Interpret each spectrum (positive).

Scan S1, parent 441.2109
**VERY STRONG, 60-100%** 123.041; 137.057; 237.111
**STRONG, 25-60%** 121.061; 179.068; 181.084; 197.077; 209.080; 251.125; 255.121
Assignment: Likely formula C20H34O9 ([M+Na]+, ion C20H34NaO9+). A better scan would help confirm this. Observed at 6.6 min.

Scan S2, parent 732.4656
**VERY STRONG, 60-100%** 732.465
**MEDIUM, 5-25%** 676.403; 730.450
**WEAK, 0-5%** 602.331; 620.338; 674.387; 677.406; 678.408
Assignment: Precursor loses C4H8 to 676.403. Tentative formulas, best first: C41H66NO10+ (score 0.14, explains 100%). Observed at 6.6 min.

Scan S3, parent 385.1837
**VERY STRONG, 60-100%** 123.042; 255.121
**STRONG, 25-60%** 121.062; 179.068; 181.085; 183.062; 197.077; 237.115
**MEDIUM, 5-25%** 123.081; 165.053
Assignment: Tentative composition C19H29O8+. A better scan would help confirm this. Some main peaks are unassigned, so the spectrum may be mixed. Observed at 6.7 min.

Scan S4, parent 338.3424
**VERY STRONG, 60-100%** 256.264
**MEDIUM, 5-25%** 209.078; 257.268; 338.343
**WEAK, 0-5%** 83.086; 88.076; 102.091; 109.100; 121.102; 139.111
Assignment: [M+H]+ of C22H43NO; probably N-cyclohexylhexadecanamide, CCCCCCCCCCCCCCCC(=O)NC1CCCCC1 or a near isomer. Class: Fatty Acyls. Observed at 6.7 min.
Possible structures for C22H43NO [M+H]+ (probability): N-cyclohexylhexadecanamide, CCCCCCCCCCCCCCCC(=O)NC1CCCCC1, p=0.73 | none of these, p=0.27
Peak assignments: 338.343 = precursor | 256.264 = C16H34NO+ (C6H10 lost)

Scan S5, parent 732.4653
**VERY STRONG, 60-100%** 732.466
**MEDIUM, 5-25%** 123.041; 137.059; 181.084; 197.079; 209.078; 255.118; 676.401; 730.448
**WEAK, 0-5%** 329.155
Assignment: Precursor loses C4H8 to 676.401. Tentative formulas, best first: C39H67NNaO10+ (score 0.11, explains 100%). Observed at 6.7 min.

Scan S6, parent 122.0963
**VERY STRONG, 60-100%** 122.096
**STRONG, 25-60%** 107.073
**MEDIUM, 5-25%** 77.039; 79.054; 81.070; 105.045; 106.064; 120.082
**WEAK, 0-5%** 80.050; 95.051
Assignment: Likely formula C8H11N ([M+H]+, ion C8H12N+). Observed at 6.7 min.
Possible structures for C8H11N [M+H]+ (probability): 2,4,6-Trimethylpyridine, Cc1cc(C)nc(C)c1, p=0.21 | 3,5-Xylidine, Cc1cc(C)cc(N)c1, p=0.04 | 2,3-Xylidine, Cc1cccc(N)c1C, p=0.03 | 2,4-Dimethylaniline, Cc1ccc(N)c(C)c1, p=0.03 | none of these, p=0.69
Peak assignments: 122.096 = precursor | 106.064 = C7H8N+ (CH4 lost) | 81.070 = C6H9+ (C2H3N lost) | 80.050 = C5H6N+ (C3H6 lost) | 79.054 = C6H7+ (C2H5N lost) | 77.039 = C6H5+ (C2H7N lost)

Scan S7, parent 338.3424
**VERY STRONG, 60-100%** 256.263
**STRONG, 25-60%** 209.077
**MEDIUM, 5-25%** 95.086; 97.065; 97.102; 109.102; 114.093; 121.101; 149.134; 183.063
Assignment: Tentative composition C22H44NO+. Observed at 6.8 min.
Peak assignments: 256.263 = C16H34NO+ (C6H10 lost) | 121.101 = C9H13+ | 109.102 = C8H13+ | 97.102 = C7H13+ | 97.065 = C6H9O+ | 95.086 = C7H11+

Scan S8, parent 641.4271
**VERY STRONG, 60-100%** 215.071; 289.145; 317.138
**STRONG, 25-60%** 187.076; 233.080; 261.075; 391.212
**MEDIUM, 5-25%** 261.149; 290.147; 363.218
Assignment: Tentative composition C35H61O10+. This ion alone may not settle the call. Observed at 6.8 min.
Peak assignments: 363.218 = C21H31O5+ | 317.138 = C18H21O5+ | 289.145 = C17H21O4+ | 261.149 = C16H21O3+ | 261.075 = C14H13O5+ | 233.080 = C13H13O4+ | 215.071 = C13H11O3+ | 187.076 = C12H11O2+

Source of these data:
Acquired on: impact HD
This injection: run type: blank; method: LC-MS/MS, Bruker impact HD
Data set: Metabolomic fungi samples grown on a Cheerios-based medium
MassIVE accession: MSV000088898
